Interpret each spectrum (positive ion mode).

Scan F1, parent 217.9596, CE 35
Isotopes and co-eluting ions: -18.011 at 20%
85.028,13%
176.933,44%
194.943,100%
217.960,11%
Reads as salt cluster ion (C4H7NO3NaK2+). tR 2.7 min.

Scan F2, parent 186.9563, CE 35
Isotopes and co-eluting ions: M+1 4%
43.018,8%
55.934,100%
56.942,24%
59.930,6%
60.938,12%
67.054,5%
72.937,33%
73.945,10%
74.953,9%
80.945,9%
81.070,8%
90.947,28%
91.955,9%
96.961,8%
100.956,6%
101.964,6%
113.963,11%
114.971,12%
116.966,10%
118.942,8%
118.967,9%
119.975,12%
Likely inorganic or metal-containing ion. tR 2.7 min.

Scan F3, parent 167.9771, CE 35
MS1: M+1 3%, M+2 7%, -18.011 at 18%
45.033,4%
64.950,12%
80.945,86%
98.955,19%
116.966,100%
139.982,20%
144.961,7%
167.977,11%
Likely inorganic or metal-containing ion. tR 2.7 min.

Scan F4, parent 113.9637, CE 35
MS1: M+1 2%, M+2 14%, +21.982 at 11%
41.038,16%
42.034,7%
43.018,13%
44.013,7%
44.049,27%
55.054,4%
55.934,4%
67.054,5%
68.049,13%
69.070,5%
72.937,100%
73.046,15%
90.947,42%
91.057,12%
Unknown. tR 2.7 min.

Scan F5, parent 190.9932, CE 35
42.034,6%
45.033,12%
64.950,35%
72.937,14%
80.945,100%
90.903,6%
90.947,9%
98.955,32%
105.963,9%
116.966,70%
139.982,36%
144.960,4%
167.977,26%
Likely inorganic or metal-containing ion. tR 2.7 min.

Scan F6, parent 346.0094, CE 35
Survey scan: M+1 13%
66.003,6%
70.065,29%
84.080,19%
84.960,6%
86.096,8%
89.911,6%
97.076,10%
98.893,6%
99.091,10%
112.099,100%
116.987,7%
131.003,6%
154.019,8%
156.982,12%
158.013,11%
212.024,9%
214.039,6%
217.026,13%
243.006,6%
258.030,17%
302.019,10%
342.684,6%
Likely metal adduct ion. A better scan would help confirm this. tR 2.7 min.

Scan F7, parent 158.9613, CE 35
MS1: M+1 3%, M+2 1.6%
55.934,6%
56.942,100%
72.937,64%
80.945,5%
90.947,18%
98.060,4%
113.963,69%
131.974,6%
Likely inorganic or metal-containing ion. tR 2.7 min.

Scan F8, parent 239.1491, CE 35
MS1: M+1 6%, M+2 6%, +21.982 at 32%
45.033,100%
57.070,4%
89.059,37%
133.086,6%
[M+H]+ of C10H22O6; probably pentaethylene glycol, OCCOCCOCCOCCOCCO or a near isomer. Likely class: Organooxygen compounds. tR 2.7 min.
Chance of each structure for C10H22O6 [M+H]+: 0.32 pentaethylene glycol, OCCOCCOCCOCCOCCO | 0.68 something else
Peak formulas, by exact mass: 133.086 C6H13O3+ | 89.059 C4H9O2+ | 57.070 C4H9+ | 45.033 C2H5O+

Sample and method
Organism or sample type: Homo sapiens
Instrument: Thermo Orbitrap Fusion Lumos Tribrid
Clinical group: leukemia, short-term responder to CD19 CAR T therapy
Time: day 28 after CAR T infusion
Method: reversed-phase positive
Treatment: CD19 CAR T cell therapy
Material: bone marrow serum
Run details: sample source: Bone marrow serum
Project: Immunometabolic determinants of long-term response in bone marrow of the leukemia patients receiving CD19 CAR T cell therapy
